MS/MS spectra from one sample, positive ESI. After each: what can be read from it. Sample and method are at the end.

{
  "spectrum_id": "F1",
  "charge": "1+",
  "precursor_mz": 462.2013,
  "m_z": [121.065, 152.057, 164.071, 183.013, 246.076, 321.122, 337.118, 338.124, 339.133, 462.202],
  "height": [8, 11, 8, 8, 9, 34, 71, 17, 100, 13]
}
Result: Low-mass fragments fit 121.065 C8H9O+. No confident formula. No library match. Retention 268 s.

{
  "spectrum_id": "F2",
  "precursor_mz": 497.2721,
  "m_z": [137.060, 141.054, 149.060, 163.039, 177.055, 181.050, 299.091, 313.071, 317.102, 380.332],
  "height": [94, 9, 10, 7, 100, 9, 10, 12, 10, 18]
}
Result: Low-mass fragments fit 141.054 C7H9O3+, 137.060 C8H9O2+. Candidate ion formulas, none certain: C24H42NaO9+ (score 0.18, explains 61%). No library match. Retention 255 s.

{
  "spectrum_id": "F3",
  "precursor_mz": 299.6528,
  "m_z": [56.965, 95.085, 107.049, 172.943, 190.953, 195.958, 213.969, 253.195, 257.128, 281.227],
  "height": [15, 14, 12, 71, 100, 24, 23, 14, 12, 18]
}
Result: Low-mass fragments fit 95.085 C7H11+. No confident formula. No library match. Retention 255 s.

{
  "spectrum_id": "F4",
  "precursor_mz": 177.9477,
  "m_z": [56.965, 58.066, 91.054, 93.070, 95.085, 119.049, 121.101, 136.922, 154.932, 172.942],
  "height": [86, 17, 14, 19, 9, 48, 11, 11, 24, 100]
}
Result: Reads as inorganic or metal-containing ion. (p = 0.80). Retention 258 s.

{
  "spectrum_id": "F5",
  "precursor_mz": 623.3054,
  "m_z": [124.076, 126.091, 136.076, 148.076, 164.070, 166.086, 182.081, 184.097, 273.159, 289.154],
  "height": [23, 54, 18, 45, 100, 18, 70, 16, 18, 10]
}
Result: Low-mass fragments fit 136.076 C8H10NO+, 126.091 C7H12NO+, 124.076 C7H10NO+. Commonly read as 136.076 (tyrosine immonium), though other structures fit. No confident formula. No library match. Retention 248 s.

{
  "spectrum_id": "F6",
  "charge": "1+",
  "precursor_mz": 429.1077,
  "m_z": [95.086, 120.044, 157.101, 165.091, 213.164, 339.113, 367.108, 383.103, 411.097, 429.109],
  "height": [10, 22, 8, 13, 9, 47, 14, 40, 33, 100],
  "label": ["", "C7H6NO+", "", "", "", "C22H15N2O2+", "C23H15N2O3+", "C23H15N2O4+", "C24H15N2O5+", "C24H17N2O6+ (precursor)"]
}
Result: Tentative composition C24H17N2O6+. (p = 0.76). Retention 265 s.

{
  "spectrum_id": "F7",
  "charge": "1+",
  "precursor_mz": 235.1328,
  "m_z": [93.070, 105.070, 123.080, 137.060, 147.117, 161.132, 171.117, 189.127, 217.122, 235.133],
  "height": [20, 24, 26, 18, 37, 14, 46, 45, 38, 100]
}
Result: Precursor loses H2O to 217.122, CH2O2 to 189.127, CH2O2 + H2O to 171.117, C2H2O3 to 161.132. Low-mass fragments fit 171.117 C13H15+, 147.117 C11H15+, 123.080 C8H11O+, 105.070 C8H9+, 93.070 C7H9+. No confident formula. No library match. Retention 243 s.

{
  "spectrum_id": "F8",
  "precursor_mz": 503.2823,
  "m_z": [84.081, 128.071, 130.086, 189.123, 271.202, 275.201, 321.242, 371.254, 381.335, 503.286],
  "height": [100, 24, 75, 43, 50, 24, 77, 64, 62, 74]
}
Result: Low-mass fragments fit 130.086 C6H12NO2+, 128.071 C6H10NO2+, 84.081 C5H10N+. Commonly read as 84.081 (lysine or pipecolate immonium), though other structures fit. No confident formula. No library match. Retention 257 s.

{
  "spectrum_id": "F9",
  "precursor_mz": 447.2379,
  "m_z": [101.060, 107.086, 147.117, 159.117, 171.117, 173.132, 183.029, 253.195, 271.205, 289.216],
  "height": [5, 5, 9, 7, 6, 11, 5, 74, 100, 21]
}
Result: Precursor loses C6H8O6 to 271.205. Candidate ion formulas, none certain: C25H35O7+ (score 0.87, explains 97%). If right, neutral C25H34O7, [M+H]+. If C25H35O7+: fragment formulas: 289.216 C19H29O2+, 271.205 C19H27O+, 253.195 C19H25+, 183.029 C8H7O5+, 173.132 C13H17+, 171.117 C13H15+, 159.117 C12H15+, 147.117 C11H15+, 107.086 C8H11+, 101.060 C5H9O2+. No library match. Retention 292 s.

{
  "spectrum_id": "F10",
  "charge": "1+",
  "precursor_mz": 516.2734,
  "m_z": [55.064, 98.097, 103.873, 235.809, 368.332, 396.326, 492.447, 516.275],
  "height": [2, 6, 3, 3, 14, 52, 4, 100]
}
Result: Tentative composition C27H43NNaO5S+. This ion alone may not settle the call. Retention 236 s.

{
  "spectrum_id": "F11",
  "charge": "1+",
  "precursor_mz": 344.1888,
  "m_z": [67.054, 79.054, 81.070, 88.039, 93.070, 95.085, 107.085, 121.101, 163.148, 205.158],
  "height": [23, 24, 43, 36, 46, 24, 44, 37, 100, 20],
  "label": ["C5H7+", "C6H7+", "C6H9+", "C3H6NO2+", "C7H9+", "C7H11+", "C8H11+", "C9H13+", "C12H19+", "C14H21O+"]
}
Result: Likely formula C17H29NO4S ([M+H]+, ion C17H30NO4S+). (p = 0.73). Retention 286 s.

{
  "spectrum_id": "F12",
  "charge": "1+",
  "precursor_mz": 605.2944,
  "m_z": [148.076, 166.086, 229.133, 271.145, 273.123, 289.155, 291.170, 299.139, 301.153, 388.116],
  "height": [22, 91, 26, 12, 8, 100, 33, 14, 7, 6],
  "label": ["C9H10NO+", "C9H12NO2+", "C14H17N2O+", "C16H19N2O2+", "C15H17N2O3+", "C16H21N2O3+", "C16H23N2O3+", "C17H19N2O3+", "", ""]
}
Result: Likely formula C33H40N4O7 ([M+H]+, ion C33H41N4O7+). Likely class: Tetrapyrroles and derivatives. (p = 0.71). Retention 259 s.

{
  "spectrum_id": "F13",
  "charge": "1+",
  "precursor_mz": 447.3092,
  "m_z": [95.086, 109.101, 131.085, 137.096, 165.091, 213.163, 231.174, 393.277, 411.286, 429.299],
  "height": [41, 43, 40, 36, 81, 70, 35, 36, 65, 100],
  "label": ["C7H11+", "C8H13+", "C10H11+", "C9H13O+", "C10H13O2+", "C16H21+", "C16H23O+", "C27H37O2+", "", "C27H41O4+"]
}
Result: Tentative composition C27H43O5+. (p = 0.70). Retention 267 s.

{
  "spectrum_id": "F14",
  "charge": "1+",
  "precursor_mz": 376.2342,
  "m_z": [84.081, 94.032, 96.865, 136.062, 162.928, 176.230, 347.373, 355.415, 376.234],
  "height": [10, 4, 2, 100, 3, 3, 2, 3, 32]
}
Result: Low-mass fragments fit 136.062 C5H6N5+, 84.081 C5H10N+. Commonly read as 136.062 (protonated adenine), though other structures fit. Candidate ion formulas, none certain: C19H30N5O3+ (score 0.32, explains 57%). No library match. Retention 243 s.

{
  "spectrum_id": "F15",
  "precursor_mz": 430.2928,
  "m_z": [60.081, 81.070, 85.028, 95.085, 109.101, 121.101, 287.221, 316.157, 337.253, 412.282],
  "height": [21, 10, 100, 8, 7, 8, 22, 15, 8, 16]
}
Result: Precursor loses H2O to 412.282. Low-mass fragments fit 121.101 C9H13+, 109.101 C8H13+, 95.085 C7H11+, 85.028 C4H5O2+, 81.070 C6H9+, 60.081 C3H10N+. Commonly read as 85.028 (the acylcarnitine marker), though other structures fit. Candidate ion formulas, none certain: C19H45NO7P+ (score 0.28, explains 79%); C24H41NNaO4+ (score 0.17, explains 84%). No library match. Retention 300 s.

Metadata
Source given for the study: environmental samples
Acquired on: Q Exactive
Study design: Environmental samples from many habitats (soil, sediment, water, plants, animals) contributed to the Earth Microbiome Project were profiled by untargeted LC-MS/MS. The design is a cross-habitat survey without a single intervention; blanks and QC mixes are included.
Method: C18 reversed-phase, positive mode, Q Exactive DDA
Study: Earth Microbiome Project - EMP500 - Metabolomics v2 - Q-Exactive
